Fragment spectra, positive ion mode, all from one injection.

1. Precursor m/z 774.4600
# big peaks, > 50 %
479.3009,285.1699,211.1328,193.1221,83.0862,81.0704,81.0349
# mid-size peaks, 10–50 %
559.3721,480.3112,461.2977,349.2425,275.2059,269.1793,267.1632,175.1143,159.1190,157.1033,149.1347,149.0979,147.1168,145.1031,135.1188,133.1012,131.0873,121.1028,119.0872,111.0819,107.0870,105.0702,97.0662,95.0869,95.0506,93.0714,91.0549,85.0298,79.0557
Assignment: Ion formula probably C39H68NO14+. Elutes at 4.7 min.
Annotated peaks: 559.3721 C26H55O12+; 480.3112 C27H44O7+•; 479.3009 C27H43O7+; 349.2425 C24H31NO+•; 285.1699 C15H25O5+; 269.1793 C18H23NO+•; 267.1632 C18H21NO+•; 211.1328 C12H19O3+; 193.1221 C12H17O2+; 147.1168 C11H15+; 133.1012 C10H13+; 105.0702 C8H9+; 91.0549 C7H7+; 83.0862 C6H11+; 81.0704 C6H9+

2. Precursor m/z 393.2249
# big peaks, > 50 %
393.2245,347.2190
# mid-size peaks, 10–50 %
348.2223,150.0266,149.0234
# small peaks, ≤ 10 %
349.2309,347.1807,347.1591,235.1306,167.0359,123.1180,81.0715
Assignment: Ion C20H34NaO6+, likely [M+Na]+ of C20H34O6; structure open. Elutes at 4.8 min.
Annotated peaks: 393.2245 C20H34NaO6+ (precursor); 347.2190 C19H32NaO4+; 235.1306 C12H20NaO3+; 149.0234 C8H5O3+

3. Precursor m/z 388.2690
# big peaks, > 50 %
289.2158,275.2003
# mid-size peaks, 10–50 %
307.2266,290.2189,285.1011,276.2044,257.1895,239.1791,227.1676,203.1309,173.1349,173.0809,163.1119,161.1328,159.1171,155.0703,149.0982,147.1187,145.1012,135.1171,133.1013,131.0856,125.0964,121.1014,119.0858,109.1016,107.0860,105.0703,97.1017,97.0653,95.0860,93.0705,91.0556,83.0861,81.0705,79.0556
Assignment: Ion formula probably C20H38NO6+. Another ion of the same compound would help confirm this. Elutes at 4.8 min.
Annotated peaks: 307.2266 C19H31O3+; 289.2158 C19H29O2+; 275.2003 C18H27O2+; 257.1895 C18H25O+; 239.1791 C18H23+; 203.1309 C13H17NO+•; 173.0809 C8H13O4+; 163.1119 C11H15O+; 161.1328 C12H17+; 159.1171 C12H15+; 155.0703 C8H11O3+; 145.1012 C11H13+; 135.1171 C10H15+; 133.1013 C10H13+; 131.0856 C10H11+; 125.0964 C8H13O+; 119.0858 C9H11+; 109.1016 C8H13+; 107.0860 C8H11+; 105.0703 C8H9+; 97.1017 C7H13+; 97.0653 C6H9O+; 95.0860 C7H11+; 93.0705 C7H9+; 83.0861 C6H11+; 81.0705 C6H9+

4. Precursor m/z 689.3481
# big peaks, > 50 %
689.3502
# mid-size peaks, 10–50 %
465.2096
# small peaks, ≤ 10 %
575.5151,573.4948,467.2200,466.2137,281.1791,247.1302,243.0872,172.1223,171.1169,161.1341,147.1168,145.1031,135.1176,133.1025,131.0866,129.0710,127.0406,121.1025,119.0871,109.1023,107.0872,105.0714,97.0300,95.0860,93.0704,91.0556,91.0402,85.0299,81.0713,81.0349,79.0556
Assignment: Ion formula probably C35H54NaO12+. Another ion of the same compound would help confirm this. Elutes at 5.0 min.
Annotated peaks: 689.3502 C35H54NaO12+ (precursor); 465.2096 C22H34NaO9+; 247.1302 C13H20NaO3+; 243.0872 C11H15O6+; 171.1169 C13H15+; 147.1168 C11H15+; 135.1176 C10H15+; 95.0860 C7H11+; 93.0704 C7H9+; 91.0402 C3H7O3+

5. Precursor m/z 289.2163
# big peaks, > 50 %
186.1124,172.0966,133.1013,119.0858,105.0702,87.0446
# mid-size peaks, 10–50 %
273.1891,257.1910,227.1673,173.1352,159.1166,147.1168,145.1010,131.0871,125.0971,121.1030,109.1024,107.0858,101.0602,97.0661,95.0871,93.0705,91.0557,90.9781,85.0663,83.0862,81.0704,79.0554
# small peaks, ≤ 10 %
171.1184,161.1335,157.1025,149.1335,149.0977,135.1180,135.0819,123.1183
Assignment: Losses from the precursor: CH4O to 257.1910. Low-mass fragments fit 161.1335 C12H17+, 159.1166 C12H15+, 149.1335 C11H17+, 147.1168 C11H15+, 145.1010 C11H13+, 133.1013 C10H13+, 125.0971 C8H13O+, 119.0858 C9H11+, 107.0858 C8H11+, 105.0702 C8H9+, 101.0602 C5H9O2+, 93.0705 C7H9+, 87.0446 C4H7O2+, 83.0862 C6H11+, 81.0704 C6H9+. No confident formula. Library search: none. Elutes at 4.8 min.

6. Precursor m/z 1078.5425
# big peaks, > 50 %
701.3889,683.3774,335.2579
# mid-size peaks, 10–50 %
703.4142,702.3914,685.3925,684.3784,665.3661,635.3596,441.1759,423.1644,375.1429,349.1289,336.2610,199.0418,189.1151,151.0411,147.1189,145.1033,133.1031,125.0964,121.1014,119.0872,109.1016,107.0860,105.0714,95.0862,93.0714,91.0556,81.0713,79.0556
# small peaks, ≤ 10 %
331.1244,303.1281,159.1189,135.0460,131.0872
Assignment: Ion formula probably C51H84NO23+. Elutes at 5.0 min.
Annotated peaks: 703.4142 C32H63O16+; 702.3914 C31H60NO16+; 701.3889 C39H57O11+; 683.3774 C31H57NO15+•; 665.3661 C31H55NO14+•; 441.1759 C21H29O10+; 423.1644 C21H27O9+; 349.1289 C18H21O7+; 335.2579 C21H35O3+; 331.1244 C11H23O11+; 303.1281 C10H23O10+; 189.1151 C12H15NO+•; 125.0964 C8H13O+; 109.1016 C8H13+; 107.0860 C8H11+; 95.0862 C7H11+

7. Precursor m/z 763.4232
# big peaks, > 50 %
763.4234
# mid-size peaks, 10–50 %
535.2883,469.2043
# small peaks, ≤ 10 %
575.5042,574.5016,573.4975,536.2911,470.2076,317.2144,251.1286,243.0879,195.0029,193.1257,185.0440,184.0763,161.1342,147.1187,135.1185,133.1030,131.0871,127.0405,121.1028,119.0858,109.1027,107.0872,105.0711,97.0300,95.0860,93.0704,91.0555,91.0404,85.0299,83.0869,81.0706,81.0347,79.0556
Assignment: Low-mass fragments fit 119.0858 C9H11+, 95.0860 C7H11+, 93.0704 C7H9+, 81.0706 C6H9+. No confident formula. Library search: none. Elutes at 5.0 min.

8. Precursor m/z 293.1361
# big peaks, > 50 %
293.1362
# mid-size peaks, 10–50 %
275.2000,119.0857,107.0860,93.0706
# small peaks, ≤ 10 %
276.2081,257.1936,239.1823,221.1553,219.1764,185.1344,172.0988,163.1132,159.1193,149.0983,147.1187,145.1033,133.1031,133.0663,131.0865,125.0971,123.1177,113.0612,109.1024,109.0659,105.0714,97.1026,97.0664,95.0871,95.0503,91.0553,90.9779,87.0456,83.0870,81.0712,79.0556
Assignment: Ion formula probably C14H22NaO5+. Another ion of the same compound would help confirm this. Elutes at 4.6 min.

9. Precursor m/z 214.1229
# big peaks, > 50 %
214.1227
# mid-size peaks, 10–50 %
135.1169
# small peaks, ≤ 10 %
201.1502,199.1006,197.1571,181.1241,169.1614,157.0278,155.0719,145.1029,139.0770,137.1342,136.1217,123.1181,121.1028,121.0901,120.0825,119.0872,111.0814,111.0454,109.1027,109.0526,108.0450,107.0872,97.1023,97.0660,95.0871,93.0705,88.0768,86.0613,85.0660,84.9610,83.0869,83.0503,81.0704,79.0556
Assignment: Ion C14H16NO+, likely [M+H]+ of C14H15NO; structure open. Elutes at 4.7 min.

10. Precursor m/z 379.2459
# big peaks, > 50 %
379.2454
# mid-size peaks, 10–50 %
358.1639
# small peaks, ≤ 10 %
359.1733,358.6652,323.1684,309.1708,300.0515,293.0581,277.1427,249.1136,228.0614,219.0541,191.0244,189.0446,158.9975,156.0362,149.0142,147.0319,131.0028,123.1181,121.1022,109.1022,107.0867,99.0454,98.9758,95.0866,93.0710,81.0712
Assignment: The ion is C20H36NaO5+. Another ion of the same compound would help confirm this. Elutes at 4.8 min.

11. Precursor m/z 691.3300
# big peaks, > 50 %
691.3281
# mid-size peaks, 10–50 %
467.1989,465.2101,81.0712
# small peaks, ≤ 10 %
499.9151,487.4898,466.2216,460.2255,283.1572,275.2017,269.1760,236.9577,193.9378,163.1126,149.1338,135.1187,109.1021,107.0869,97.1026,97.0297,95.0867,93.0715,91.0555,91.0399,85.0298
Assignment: The ion is C34H52NaO13+. Another ion of the same compound would help confirm this. Elutes at 4.7 min.

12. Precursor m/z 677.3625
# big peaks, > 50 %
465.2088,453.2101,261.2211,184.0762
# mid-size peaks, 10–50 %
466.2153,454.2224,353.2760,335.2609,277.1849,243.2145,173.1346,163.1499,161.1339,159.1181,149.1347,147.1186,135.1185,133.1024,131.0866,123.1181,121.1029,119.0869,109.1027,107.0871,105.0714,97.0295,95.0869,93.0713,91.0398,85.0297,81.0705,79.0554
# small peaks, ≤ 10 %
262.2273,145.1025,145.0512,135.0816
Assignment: Low-mass fragments fit 145.0512 C7H5N4+, 135.0816 C9H11O+, 131.0866 C10H11+, 91.0398 C3H7O3+, 81.0705 C6H9+. No confident formula. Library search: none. Elutes at 5.0 min.

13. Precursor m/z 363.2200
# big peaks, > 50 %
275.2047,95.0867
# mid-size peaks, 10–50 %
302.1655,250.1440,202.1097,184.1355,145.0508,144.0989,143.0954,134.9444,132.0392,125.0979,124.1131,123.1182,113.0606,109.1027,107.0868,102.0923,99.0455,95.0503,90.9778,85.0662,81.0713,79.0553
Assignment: Low-mass fragments fit 124.1131 C8H14N+, 113.0606 C6H9O2+, 102.0923 C5H12NO+. No confident formula. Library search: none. Elutes at 4.7 min.

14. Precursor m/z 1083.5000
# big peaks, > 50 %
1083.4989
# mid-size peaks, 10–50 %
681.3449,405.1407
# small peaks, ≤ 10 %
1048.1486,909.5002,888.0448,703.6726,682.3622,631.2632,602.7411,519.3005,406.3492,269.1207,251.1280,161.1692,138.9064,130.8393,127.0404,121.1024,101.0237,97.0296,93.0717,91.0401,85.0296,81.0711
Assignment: Ion formula probably C51H80NaO23+. Elutes at 5.0 min.
Annotated peaks: 1083.4989 C51H80NaO23+ (precursor); 909.5002 C49H74NaO14+; 681.3449 C33H54NaO13+; 631.2632 C29H43O15+; 519.3005 C22H47O13+; 405.1407 C17H25O11+; 251.1280 C14H19O4+; 101.0237 C4H5O3+; 97.0296 C5H5O2+; 91.0401 C3H7O3+; 85.0296 C4H5O2+

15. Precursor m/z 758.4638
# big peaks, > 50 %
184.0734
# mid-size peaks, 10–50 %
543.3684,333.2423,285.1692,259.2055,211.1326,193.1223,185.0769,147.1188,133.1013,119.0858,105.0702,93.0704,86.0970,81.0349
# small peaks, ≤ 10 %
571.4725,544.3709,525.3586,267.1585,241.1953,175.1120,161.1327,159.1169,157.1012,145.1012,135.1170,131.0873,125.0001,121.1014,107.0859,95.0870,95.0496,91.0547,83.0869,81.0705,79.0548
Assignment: Low-mass fragments fit 161.1327 C12H17+, 159.1169 C12H15+, 157.1012 C12H13+, 145.1012 C11H13+, 135.1170 C10H15+, 133.1013 C10H13+, 119.0858 C9H11+, 107.0859 C8H11+, 105.0702 C8H9+, 95.0496 C6H7O+, 93.0704 C7H9+, 91.0547 C7H7+, 86.0970 C5H12N+, 81.0705 C6H9+, 79.0548 C6H7+. No confident formula. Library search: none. Elutes at 5.0 min.

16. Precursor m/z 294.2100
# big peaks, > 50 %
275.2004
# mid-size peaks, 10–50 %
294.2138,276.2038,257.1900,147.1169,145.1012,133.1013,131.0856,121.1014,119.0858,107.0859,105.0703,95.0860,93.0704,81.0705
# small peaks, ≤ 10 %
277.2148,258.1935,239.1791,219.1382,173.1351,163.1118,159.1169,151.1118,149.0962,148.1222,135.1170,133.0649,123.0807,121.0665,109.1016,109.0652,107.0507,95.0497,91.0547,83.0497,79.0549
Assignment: Low-mass fragments fit 93.0704 C7H9+, 91.0547 C7H7+, 83.0497 C5H7O+, 81.0705 C6H9+, 79.0549 C6H7+. No confident formula. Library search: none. Elutes at 5.0 min.

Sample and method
Sample origin: Zea mays
Instrument: Q-Exactive
Study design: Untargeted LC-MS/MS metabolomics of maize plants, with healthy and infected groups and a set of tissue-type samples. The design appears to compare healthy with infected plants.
Method: Q-Exactive LC-MS/MS
Health: healthy
Study: 3D-Maize I
